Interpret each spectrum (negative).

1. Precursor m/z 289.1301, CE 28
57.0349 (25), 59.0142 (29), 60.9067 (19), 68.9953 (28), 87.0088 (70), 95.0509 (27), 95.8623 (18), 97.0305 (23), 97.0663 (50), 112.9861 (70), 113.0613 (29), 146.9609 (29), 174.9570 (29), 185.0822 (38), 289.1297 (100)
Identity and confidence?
Tentative composition C13H21O7-. Another ion of the same compound would help confirm this. Confidence 0.67. Eluted at 789 s.
Annotated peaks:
- 57.0349 C3H5O-
- 59.0142 C2H3O2-
- 87.0088 C3H3O3-
- 95.0509 C6H7O-
- 97.0305 C5H5O2-
- 97.0663 C6H9O-
- 113.0613 C6H9O2-
- 185.0822 C9H13O4-
- 289.1297 precursor

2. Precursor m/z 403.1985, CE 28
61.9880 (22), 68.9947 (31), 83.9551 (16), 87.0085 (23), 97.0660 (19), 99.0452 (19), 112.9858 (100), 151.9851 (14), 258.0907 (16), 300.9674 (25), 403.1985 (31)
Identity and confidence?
Small ions: 99.0452 C5H7O2-, 97.0660 C6H9O-, 87.0085 C3H3O3-. The spectrum may be mixed. Eluted at 789 s.

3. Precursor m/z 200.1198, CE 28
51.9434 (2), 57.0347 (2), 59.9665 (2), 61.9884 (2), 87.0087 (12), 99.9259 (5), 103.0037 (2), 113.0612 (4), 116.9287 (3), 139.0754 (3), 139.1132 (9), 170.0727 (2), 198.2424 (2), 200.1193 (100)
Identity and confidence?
Small ions: 170.0727 C10H8N3-, 139.1132 C9H15O-. Eluted at 792 s.

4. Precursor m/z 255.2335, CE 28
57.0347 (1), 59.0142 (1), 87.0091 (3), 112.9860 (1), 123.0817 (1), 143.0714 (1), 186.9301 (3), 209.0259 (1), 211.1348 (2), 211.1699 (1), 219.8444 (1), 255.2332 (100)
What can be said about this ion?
Tentative composition C16H31O2-. Possibly formed in the source. Eluted at 792 s.

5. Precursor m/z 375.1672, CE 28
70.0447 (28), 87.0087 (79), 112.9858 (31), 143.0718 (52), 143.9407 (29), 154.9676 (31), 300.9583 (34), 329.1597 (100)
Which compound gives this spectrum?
Tentative composition C17H27O9-. A better scan would help confirm this. Confidence 0.78. The spectrum may be mixed. Eluted at 796 s.
Annotated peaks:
- 87.0087 C3H3O3-
- 143.0718 C7H11O3-
- 329.1597 C16H25O7- loss of CH2O2

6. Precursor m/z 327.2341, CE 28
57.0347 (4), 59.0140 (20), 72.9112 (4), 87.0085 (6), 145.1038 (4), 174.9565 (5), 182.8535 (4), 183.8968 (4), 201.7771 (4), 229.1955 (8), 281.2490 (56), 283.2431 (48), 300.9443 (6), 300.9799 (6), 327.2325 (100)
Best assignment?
Composition C22H31O2-; not identified further. Possibly formed in the source. Eluted at 788 s.

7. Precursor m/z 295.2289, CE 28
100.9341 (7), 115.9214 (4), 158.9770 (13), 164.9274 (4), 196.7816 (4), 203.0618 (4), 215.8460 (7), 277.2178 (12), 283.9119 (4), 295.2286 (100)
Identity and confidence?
Tentative composition C18H31O3-. Eluted at 793 s.

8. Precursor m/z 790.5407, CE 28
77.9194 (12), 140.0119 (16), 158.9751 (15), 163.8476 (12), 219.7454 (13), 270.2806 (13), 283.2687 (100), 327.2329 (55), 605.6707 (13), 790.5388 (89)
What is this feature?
Composition C45H77NO8P-; not identified further. Eluted at 791 s.

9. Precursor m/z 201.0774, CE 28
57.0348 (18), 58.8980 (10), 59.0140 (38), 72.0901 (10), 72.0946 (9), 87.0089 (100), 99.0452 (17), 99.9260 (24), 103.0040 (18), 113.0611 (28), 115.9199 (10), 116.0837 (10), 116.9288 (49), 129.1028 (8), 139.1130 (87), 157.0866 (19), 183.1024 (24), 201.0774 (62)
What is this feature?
Tentative composition C9H13O5-. This spectrum alone may not be enough to confirm it. Confidence 0.67. The spectrum may be mixed. Eluted at 791 s.
Annotated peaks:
- 57.0348 C3H5O-
- 59.0140 C2H3O2-
- 87.0089 C3H3O3-
- 99.0452 C5H7O2-
- 103.0040 C3H3O4- loss of C6H10O
- 113.0611 C6H9O2- loss of C3H4O3
- 157.0866 C8H13O3- loss of CO2
- 201.0774 precursor

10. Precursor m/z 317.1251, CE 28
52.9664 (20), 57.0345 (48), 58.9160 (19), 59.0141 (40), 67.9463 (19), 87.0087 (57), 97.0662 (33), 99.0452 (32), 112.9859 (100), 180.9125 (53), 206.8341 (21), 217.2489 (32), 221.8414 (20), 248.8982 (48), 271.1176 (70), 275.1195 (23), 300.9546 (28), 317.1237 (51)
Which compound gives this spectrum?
Tentative composition C14H21O8-. This spectrum alone may not be enough to confirm it. Eluted at 792 s.

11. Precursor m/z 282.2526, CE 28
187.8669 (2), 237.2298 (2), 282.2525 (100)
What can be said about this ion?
Tentative composition C18H33O2-. What was isolated is the M+1 isotope of that ion. Eluted at 795 s.

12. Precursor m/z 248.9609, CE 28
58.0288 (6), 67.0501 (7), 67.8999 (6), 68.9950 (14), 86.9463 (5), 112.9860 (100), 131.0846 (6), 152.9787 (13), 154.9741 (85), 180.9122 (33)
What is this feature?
Likely inorganic or metal-containing ion. Confidence 0.80. Eluted at 794 s.

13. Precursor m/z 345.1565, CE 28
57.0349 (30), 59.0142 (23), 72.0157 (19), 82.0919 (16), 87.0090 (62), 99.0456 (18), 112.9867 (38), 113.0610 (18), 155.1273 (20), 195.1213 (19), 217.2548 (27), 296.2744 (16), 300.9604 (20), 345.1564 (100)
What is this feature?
Probably not a sample metabolite as such: magnesium adduct ion, MgC15H28NO4Cl-. Confidence 0.52. Eluted at 789 s.

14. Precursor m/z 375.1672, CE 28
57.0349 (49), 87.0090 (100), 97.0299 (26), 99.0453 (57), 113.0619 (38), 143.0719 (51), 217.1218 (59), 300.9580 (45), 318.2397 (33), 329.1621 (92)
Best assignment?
Composition C17H27O9-; not identified further. A better scan would help confirm this. Confidence 0.92. The spectrum may be mixed. Eluted at 788 s.
Annotated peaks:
- 57.0349 C3H5O-
- 87.0090 C3H3O3-
- 97.0299 C5H5O2-
- 99.0453 C5H7O2-
- 113.0619 C6H9O2-
- 143.0719 C7H11O3-
- 329.1621 C16H25O7- loss of CH2O2

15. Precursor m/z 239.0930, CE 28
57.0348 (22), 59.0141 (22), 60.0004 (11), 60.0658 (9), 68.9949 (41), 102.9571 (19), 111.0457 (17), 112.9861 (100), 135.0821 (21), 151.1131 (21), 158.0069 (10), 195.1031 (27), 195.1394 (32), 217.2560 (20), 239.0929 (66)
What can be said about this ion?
Composition C12H15O5-; not identified further. Another ion of the same compound would help confirm this. The spectrum may be mixed. Eluted at 794 s.

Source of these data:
Species: Mus musculus
MS platform: Thermo Q Exactive HF hybrid Orbitrap
Material: liver
Medium: standard chow diet
Dataset: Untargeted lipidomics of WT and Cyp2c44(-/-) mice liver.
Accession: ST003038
